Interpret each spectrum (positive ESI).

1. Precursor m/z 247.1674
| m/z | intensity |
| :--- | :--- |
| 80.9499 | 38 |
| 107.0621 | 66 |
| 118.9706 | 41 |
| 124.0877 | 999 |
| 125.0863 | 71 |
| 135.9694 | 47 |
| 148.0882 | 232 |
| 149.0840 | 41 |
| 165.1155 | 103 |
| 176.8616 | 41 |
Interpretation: Best ion formula, uncertain: C12H19N6+. Another ion of the same compound would help confirm this. Estimated probability 0.79. tR 11.2 min.
Peak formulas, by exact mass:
124.0877: C6H10N3+

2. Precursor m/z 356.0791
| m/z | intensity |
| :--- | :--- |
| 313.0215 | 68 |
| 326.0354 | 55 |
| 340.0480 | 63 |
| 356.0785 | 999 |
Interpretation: Best ion formula, uncertain: C18H15ClN3O3+. tR 5.1 min.

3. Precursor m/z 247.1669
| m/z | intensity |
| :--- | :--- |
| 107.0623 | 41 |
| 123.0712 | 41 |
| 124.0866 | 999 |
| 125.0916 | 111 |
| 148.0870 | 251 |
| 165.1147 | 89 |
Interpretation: Best ion formula, uncertain: C12H19N6+. Estimated probability 0.74. tR 9.4 min.
Peak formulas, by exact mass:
124.0866: C6H10N3+
148.0870: C8H10N3+ loss of C4H9N3

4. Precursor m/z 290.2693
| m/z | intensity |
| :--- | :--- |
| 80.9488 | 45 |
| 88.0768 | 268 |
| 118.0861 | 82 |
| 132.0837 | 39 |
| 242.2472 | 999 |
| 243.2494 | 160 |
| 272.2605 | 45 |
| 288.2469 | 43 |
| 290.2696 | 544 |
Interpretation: Best ion formula, uncertain: C16H36NO3+. Estimated probability 0.50. tR 5.8 min.
Structure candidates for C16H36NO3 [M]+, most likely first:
43% dodecyl-hydroxy-bis(2-hydroxyethyl)azanium, CCCCCCCCCCCC[N+](O)(CCO)CCO
57% other
Peak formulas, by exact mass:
118.0861: C5H12NO2+
242.2472: C15H32NO+ loss of CH4O2
290.2696: C16H36NO3+ precursor

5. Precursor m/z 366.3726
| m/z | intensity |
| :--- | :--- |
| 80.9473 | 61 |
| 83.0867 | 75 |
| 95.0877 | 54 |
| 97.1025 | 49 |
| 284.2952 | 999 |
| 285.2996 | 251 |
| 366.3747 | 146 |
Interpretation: Tentatively N-cyclohexyloctadecanamide, CCCCCCCCCCCCCCCCCC(=O)NC1CCCCC1 or a related isomer (C24H47NO, [M+H]+). Estimated probability 0.65. tR 10.1 min.
Structure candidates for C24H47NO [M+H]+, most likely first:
65% N-cyclohexyloctadecanamide, CCCCCCCCCCCCCCCCCC(=O)NC1CCCCC1
35% other
Peak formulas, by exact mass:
284.2952: C18H38NO+ loss of C6H10
366.3747: C24H48NO+ precursor

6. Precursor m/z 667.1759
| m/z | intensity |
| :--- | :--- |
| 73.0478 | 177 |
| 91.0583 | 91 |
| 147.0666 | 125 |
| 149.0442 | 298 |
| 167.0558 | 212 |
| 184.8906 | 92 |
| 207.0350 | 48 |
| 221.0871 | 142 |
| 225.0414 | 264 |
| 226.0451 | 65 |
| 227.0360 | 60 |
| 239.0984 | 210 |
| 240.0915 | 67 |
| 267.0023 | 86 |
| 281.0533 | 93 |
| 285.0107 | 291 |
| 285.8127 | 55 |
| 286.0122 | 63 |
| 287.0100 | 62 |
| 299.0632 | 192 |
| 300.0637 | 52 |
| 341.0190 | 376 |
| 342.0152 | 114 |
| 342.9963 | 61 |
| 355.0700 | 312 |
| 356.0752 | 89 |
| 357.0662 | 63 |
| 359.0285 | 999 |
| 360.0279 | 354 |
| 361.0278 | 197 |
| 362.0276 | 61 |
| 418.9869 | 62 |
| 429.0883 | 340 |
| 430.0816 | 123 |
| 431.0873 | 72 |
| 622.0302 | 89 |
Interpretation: Reads as siloxane background ion. Estimated probability 0.95. tR 10.0 min.

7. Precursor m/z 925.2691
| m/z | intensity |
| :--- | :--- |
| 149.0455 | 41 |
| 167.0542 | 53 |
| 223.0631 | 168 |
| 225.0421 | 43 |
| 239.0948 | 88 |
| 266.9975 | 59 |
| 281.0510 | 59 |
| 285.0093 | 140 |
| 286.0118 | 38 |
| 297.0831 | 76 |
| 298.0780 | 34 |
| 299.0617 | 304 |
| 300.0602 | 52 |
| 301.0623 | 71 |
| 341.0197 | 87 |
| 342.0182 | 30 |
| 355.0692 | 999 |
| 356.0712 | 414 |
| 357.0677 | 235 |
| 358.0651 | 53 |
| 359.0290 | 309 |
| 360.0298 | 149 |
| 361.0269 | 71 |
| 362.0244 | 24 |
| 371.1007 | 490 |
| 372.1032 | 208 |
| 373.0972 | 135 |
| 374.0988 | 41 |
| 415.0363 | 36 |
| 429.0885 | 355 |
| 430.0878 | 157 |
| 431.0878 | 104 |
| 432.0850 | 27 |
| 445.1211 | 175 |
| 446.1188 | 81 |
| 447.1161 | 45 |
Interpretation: Reads as siloxane background ion. Estimated probability 0.95. tR 11.3 min.

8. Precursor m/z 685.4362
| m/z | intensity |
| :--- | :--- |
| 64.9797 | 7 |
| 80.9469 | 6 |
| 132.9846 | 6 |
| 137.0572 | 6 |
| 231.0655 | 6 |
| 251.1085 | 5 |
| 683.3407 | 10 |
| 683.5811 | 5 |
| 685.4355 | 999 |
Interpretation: Composition C42H63NaO4P+; not identified further. Another ion of the same compound would help confirm this. tR 11.6 min.

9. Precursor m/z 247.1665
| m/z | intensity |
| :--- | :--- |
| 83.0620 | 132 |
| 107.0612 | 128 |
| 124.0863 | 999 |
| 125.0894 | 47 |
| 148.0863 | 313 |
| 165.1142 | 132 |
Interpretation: Best ion formula, uncertain: C12H19N6+. Estimated probability 0.74. tR 10.5 min.
Peak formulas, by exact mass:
107.0612: C6H7N2+
124.0863: C6H10N3+
148.0863: C8H10N3+ loss of C4H9N3
165.1142: C8H13N4+ loss of C4H6N2

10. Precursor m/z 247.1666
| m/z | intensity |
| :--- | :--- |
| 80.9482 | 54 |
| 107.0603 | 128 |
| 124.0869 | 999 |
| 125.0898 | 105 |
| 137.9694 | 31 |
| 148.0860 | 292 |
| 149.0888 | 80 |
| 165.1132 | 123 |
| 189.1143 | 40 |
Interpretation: Best ion formula, uncertain: C12H19N6+. Estimated probability 0.74. tR 11.5 min.
Peak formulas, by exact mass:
107.0603: C6H7N2+
124.0869: C6H10N3+
148.0860: C8H10N3+ loss of C4H9N3
165.1132: C8H13N4+ loss of C4H6N2

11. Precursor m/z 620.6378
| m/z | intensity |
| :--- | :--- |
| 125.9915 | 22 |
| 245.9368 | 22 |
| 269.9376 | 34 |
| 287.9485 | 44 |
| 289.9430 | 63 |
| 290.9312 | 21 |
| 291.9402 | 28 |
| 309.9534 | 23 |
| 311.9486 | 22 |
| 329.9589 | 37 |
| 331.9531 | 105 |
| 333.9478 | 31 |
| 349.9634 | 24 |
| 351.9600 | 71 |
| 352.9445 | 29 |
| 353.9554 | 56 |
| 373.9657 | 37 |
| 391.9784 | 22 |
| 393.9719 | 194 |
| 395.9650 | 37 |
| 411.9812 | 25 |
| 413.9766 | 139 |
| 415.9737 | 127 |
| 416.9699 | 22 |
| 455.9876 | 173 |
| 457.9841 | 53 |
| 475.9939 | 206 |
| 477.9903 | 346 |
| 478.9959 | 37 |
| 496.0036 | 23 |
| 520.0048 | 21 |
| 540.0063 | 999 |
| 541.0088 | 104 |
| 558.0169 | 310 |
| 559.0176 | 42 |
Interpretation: Reads as inorganic or metal-containing ion. This scan alone may not settle the call. Estimated probability 0.68. tR 10.3 min.

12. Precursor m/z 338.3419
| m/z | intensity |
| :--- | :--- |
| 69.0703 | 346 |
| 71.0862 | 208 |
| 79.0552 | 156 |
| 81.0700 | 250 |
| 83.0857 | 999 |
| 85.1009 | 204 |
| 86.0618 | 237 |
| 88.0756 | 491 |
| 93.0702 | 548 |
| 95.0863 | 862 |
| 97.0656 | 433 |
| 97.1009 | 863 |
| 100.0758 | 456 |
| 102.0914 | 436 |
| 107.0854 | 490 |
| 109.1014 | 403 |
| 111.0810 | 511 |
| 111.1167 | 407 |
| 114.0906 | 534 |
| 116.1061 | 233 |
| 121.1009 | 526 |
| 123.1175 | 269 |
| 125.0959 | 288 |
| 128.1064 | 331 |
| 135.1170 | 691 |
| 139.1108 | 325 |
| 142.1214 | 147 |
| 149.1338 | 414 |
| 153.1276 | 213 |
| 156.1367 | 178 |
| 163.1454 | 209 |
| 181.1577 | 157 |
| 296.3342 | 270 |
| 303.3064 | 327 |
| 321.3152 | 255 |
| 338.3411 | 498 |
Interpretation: Likely formula C22H43NO ([M+H]+, ion C22H44NO+). Estimated probability 0.95. tR 10.3 min.
Peak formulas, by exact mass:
69.0703: C5H9+
71.0862: C5H11+
79.0552: C6H7+
81.0700: C6H9+
83.0857: C6H11+
85.1009: C6H13+
88.0756: C4H10NO+
93.0702: C7H9+
95.0863: C7H11+
97.0656: C6H9O+
97.1009: C7H13+
100.0758: C5H10NO+
102.0914: C5H12NO+
107.0854: C8H11+
109.1014: C8H13+
111.0810: C7H11O+
111.1167: C8H15+
114.0906: C6H12NO+
116.1061: C6H14NO+
121.1009: C9H13+
123.1175: C9H15+
125.0959: C8H13O+
128.1064: C7H14NO+
135.1170: C10H15+
139.1108: C9H15O+
153.1276: C10H17O+
181.1577: C12H21O+
303.3064: C22H39+ loss of H2O + NH3
321.3152: C22H41O+ loss of NH3
338.3411: C22H44NO+ precursor

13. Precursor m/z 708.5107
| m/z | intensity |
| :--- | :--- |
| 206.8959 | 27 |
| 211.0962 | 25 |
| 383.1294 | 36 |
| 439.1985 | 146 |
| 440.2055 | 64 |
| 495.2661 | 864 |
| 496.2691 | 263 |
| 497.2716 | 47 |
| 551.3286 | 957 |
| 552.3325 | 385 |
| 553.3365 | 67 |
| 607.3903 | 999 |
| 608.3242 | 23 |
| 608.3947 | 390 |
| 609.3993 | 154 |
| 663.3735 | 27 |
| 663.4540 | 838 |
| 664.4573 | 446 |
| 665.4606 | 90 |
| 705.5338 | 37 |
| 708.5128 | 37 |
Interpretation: Mass differences fit C2H7N to 663.4540. Ranked ion formulas (unconfirmed): C37H76NO7P2+ 0.28; C42H72NNaO4P+ 0.10. tR 11.7 min.

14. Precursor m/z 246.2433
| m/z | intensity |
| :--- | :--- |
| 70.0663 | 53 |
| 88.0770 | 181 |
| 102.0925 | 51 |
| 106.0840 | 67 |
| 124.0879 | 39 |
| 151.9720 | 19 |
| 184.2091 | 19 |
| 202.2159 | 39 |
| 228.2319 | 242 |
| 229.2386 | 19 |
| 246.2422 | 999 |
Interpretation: Composition C14H32NO2+; not identified further. This scan alone may not settle the call. tR 5.1 min.

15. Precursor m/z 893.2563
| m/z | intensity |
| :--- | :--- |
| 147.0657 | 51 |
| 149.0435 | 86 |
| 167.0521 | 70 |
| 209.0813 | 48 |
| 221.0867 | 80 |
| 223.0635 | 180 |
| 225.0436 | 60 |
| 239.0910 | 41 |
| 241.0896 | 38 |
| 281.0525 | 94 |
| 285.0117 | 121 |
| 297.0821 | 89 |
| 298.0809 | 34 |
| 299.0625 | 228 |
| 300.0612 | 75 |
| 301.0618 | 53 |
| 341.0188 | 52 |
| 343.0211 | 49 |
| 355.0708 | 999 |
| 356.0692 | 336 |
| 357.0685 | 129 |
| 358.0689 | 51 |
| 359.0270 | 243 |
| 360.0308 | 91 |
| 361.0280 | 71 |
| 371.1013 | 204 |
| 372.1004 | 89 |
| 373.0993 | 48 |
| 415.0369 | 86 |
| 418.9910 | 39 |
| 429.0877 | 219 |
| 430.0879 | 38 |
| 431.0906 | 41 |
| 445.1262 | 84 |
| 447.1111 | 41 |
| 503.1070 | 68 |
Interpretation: Reads as siloxane background ion. Estimated probability 0.95. tR 10.9 min.

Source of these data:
Organism: Homo sapiens
Mass spectrometer: maXis
Sample: material: blood plasma
Dataset: HNRC Plasma Samples - HIV+ and Control Patients - U19
Keywords: U19, HIV, Depression, Human, Plasma, HNRC
Repository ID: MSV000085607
